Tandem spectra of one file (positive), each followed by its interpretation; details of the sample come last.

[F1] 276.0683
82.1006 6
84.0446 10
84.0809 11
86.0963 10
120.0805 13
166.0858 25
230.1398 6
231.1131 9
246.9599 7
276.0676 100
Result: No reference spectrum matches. Candidate ion formulas, none certain: C14H14NO3S+, score 0.84. The first would be C14H13NO3S as [M+H]+. Assuming C14H14NO3S+: fragment formulas: 120.0805 C8H10N+, 84.0446 C4H6NO+. Observed at 61 s.

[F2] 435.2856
53.9871 6
69.0699 9 C5H9+
81.0699 7 C6H9+
95.0852 11 C7H11+
121.0395 30 C6H5N2O+
121.1010 30 C9H13+
124.0388 55 C6H6NO2+
124.8786 6
129.8346 7
131.1469 7
139.0499 100 C6H7N2O2+
149.1324 8 C11H17+
173.1323 9 C13H17+
240.0356 7
417.2754 27 C24H37N2O4+
435.2828 90 C24H39N2O5+ precursor
Result: Ion formula probably C24H39N2O5+. Observed at 302 s.

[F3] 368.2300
66.0565 3
70.0652 14 C4H8N+
72.0809 7 C4H10N+
74.9241 3
84.0806 20 C5H10N+
85.0396 5 C3H5N2O+
86.0963 15 C5H12N+
108.0442 6 C6H6NO+
110.0710 100 C5H8N3+
111.0744 4
120.0809 4
129.1020 5 C6H13N2O+
130.0856 5 C6H12NO2+
136.0754 7 C8H10NO+
138.0662 7 C6H8N3O+
156.0767 5 C6H10N3O2+
164.1184 27 C9H14N3+
192.1126 4
209.1391 82 C10H17N4O+
221.1280 23 C12H17N2O2+
237.1352 42 C13H19NO3+•
251.1488 5 C12H19N4O2+
368.2260 15 C17H30N5O4+ precursor
Result: Likely formula C17H29N5O4 ([M+H]+, ion C17H30N5O4+). Observed at 36 s.
Structure candidates for C17H29N5O4 [M+H]+, most likely first: CC(C)CC(NC(=O)C(NC(=O)C(N)Cc1cnc[nH]1)C(C)C)C(=O)O, p=0.06; CCC(C)C(NC(=O)C(NC(=O)C(N)Cc1cnc[nH]1)C(C)C)C(=O)O, p=0.05; none of these, p=0.89

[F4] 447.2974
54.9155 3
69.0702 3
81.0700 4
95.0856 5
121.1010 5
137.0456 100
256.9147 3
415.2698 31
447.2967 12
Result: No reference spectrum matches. No formula scored well. By mass alone: 137.0456 C5H5N4O+, 95.0856 C7H11+. Observed at 355 s.

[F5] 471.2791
54.9939 7
56.9489 6
70.0653 38 C4H8N+
72.0809 16 C4H10N+
83.1120 6
84.0807 12 C5H10N+
86.0963 100 C5H12N+
97.0756 15 C5H9N2+
98.0598 77 C5H8NO+
110.0712 9 C5H8N3+
114.1025 10 C5H12N3+
115.0862 40 C5H11N2O+
116.0701 30 C5H10NO2+
117.8538 6
129.1018 9 C6H13N2O+
132.8252 8
157.1077 99 C6H13N4O+
215.1383 13 C10H19N2O3+
223.0727 9
229.1535 11 C11H21N2O3+
243.1327 48 C11H19N2O4+
251.1058 7 C17H15O2+
255.1014 90 C16H15O3+
297.1121 77
315.1213 30
334.3612 7
355.7470 9
450.8015 7
471.2826 10 C22H39N4O7+ precursor
Result: Ion formula probably C22H39N4O7+. Observed at 181 s.

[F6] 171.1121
55.0546 5 C4H7+
56.9652 3
58.0814 2
72.0445 31 C3H6NO+
72.0809 43 C4H10N+
75.0554 2
83.0854 10 C6H11+
84.0446 3
86.0963 100 C5H12N+
89.0707 44 C3H9N2O+
89.9398 4
93.0570 2
99.0379 3
107.9506 3
125.9607 4
129.0691 2
129.9523 2
130.9662 9
143.0854 9
143.1177 20 C7H15N2O+
148.9765 21
Result: Likely formula C8H14N2O2 ([M+H]+, ion C8H15N2O2+). Observed at 168 s.
Structure candidates for C8H14N2O2 [M+H]+, most likely first: 2-methyl-5-propan-2-yl-2,5-dihydropyrazine-3,6-diol, CC1N=C(O)C(C(C)C)N=C1O, p=0.06; 3-(2-methylpropyl)piperazine-2,5-dione, CC(C)CC1NC(=O)CNC1=O, p=0.04; none of these, p=0.90

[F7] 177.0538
67.0544 8
71.9089 5
79.0541 8 C6H7+
81.0699 24
88.0219 6
89.0389 6 C7H5+
91.0539 24 C7H7+
93.0697 36 C7H9+
95.0852 11
107.0855 14
117.0333 45 C8H5O+
121.1010 14
131.0852 14
133.1009 9
135.0803 8
145.0279 100 C9H5O2+
149.0594 25 C9H9O2+
149.1320 22
159.0798 6
159.1164 12
177.0541 52 C10H9O3+ precursor
Result: Likely formula C10H8O3 ([M+H]+, ion C10H9O3+). Observed at 228 s.

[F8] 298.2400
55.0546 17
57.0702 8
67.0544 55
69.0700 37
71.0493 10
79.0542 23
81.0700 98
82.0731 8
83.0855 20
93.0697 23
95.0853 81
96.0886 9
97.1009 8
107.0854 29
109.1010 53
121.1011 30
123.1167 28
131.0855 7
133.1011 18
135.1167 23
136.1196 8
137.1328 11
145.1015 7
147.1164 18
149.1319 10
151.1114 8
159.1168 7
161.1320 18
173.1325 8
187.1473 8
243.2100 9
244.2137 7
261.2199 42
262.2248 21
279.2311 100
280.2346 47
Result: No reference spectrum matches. No formula scored well. By mass alone: 97.1009 C7H13+, 95.0853 C7H11+, 93.0697 C7H9+, 83.0855 C6H11+, 81.0700 C6H9+, 79.0542 C6H7+, 71.0493 C4H7O+, 69.0700 C5H9+, 67.0544 C5H7+, 57.0702 C4H9+, 55.0546 C4H7+. Observed at 303 s.

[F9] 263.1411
51.9921 5
56.0196 5
56.0498 32 C3H6N+
70.0654 13 C4H8N+
74.0599 8 C3H8NO+
86.0963 7 C5H12N+
91.0538 7 C7H7+
104.0526 100 C4H10NS+
116.0704 30 C5H10NO2+
120.0807 35 C8H10N+
130.0641 8 C9H8N+
175.0865 16
203.0810 15
215.1396 7
241.7502 6
245.0916 16
263.1399 11 C11H23N2O3S+ precursor
Result: Likely formula C11H22N2O3S ([M+H]+, ion C11H23N2O3S+). Class: Carboxylic acids and derivatives. This scan alone may not settle the call. Observed at 109 s.
Structure candidates for C11H22N2O3S [M+H]+, most likely first: methionylisoleucine, CCC(C)C(NC(=O)C(N)CCSC)C(=O)O, p=0.30; Met-Leu, CSCCC(N)C(=O)NC(CC(C)C)C(=O)O, p=0.14; none of these, p=0.56

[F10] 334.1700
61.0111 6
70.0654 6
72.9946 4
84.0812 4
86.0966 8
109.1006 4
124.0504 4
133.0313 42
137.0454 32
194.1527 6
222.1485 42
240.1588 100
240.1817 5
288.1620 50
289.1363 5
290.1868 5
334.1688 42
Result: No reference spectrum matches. No formula scored well. By mass alone: 137.0454 C5H5N4O+, 86.0966 C5H12N+, 70.0654 C4H8N+. Observed at 176 s.

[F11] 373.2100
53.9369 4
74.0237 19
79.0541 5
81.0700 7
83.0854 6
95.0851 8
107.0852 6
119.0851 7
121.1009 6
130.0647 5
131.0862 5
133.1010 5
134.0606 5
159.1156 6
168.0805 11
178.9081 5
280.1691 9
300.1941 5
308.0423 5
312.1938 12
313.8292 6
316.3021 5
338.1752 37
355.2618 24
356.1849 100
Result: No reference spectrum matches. Candidate ion formulas, none certain: C21H29N2O4+, score 0.60. Assuming C21H29N2O4+: peaks explained: 356.1849 C21H26NO4+, 338.1752 C21H24NO3+, 300.1941 C19H26NO2+, 280.1691 C19H22NO+, 168.0805 C12H10N+, 159.1156 C12H15+, 134.0606 C8H8NO+, 133.1010 C10H13+, 131.0862 C10H11+, 130.0647 C9H8N+, 121.1009 C9H13+, 119.0851 C9H11+, 107.0852 C8H11+, 95.0851 C7H11+, 83.0854 C6H11+, 81.0700 C6H9+, 79.0541 C6H7+, 74.0237 C2H4NO2+. Neutral losses: NH3 to 356.1849. Observed at 244 s.

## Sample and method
Organism: Mus musculus
MS platform: Q Exactive
Extract: methanol-water (1:1)
Material: stool
Treatment: BBS (control)
Time: necropsy
Method: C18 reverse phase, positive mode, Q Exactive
Latitude and longitude as deposited: 42.06 N, 87.67 W
Strain: C57BL/6N
Sleep: sleep deprivation
Title: ONR Primary - Stool
MassIVE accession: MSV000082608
